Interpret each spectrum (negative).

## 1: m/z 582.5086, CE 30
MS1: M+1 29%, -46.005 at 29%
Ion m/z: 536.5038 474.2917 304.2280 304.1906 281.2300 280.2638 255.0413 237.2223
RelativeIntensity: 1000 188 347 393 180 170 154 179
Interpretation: The ion is C35H68NO5-. Eluted at 5.7 min.

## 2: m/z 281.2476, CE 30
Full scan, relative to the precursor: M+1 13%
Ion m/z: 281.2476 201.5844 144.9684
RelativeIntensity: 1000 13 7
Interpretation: The ion is C18H33O2-. This scan alone may not settle the call. Eluted at 5.7 min.

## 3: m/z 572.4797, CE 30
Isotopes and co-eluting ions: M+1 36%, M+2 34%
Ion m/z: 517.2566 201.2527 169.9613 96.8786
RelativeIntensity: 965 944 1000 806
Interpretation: Best ion formula, uncertain: C34H67ClNO3-. Another ion of the same compound would help confirm this. Some main peaks are unassigned, so the spectrum may be mixed. Eluted at 5.7 min.

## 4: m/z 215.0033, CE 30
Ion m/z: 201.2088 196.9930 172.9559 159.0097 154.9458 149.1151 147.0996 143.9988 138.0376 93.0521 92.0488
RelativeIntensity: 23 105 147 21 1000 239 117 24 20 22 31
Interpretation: No formula scored well. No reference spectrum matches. The spectrum may be mixed. Eluted at 5.8 min.

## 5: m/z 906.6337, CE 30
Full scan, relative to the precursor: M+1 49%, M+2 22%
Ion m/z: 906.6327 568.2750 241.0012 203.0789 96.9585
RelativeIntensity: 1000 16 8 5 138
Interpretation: The ion is C48H92NO12S-. Eluted at 5.9 min.

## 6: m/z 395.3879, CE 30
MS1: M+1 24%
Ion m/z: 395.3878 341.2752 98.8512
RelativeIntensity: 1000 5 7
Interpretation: Best ion formula, uncertain: C26H51O2-. This scan alone may not settle the call. Eluted at 5.9 min.

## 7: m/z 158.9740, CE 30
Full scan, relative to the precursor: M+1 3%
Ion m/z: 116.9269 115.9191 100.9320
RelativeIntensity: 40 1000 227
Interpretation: Likely inorganic or metal-containing ion. Eluted at 5.9 min.

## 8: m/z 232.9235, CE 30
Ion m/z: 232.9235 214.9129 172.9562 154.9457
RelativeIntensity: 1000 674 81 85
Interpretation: Likely inorganic or metal-containing ion. Eluted at 5.9 min.

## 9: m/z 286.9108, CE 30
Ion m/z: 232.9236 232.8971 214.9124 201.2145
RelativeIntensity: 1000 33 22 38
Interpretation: Likely inorganic or metal-containing ion. This scan alone may not settle the call. Eluted at 6.0 min.

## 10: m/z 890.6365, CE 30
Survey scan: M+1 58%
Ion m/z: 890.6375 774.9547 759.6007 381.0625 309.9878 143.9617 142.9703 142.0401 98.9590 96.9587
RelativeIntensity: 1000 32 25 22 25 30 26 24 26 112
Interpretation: Likely the lipid SHexCer 42:1;O2 (C48H93NO11S, [M-H]-). Eluted at 6.0 min.

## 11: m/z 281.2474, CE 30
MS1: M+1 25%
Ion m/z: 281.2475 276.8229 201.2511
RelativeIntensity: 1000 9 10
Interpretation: The ion is C18H33O2-. This scan alone may not settle the call. Eluted at 6.0 min.

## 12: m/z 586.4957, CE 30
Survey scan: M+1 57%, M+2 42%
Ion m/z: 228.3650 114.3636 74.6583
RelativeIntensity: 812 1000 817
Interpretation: The ion is C35H69ClNO3-. Another ion of the same compound would help confirm this. Some main peaks are unassigned, so the spectrum may be mixed. Eluted at 6.0 min.

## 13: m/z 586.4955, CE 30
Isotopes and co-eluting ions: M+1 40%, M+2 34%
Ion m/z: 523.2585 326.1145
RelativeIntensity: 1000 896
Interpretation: The ion is C35H69ClNO3-. Another ion of the same compound would help confirm this. Some main peaks are unassigned, so the spectrum may be mixed. Eluted at 6.0 min.

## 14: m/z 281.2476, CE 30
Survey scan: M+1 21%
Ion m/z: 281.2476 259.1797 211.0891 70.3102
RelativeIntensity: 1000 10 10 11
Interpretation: Best ion formula, uncertain: C18H33O2-. This scan alone may not settle the call. Eluted at 6.0 min.

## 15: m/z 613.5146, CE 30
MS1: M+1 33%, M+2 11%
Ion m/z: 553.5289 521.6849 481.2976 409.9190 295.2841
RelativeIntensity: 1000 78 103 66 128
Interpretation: Ranked ion formulas (unconfirmed): C35H69N2O6-, score 0.26. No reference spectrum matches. Eluted at 6.0 min.

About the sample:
Organism: Homo sapiens
Mass spectrometer: Thermo Q Exactive Plus Orbitrap
Time: time point 12
Material: jejunum lumen supernatant
Method: CSH, negative mode
Sample: factor: Time point 12
Study: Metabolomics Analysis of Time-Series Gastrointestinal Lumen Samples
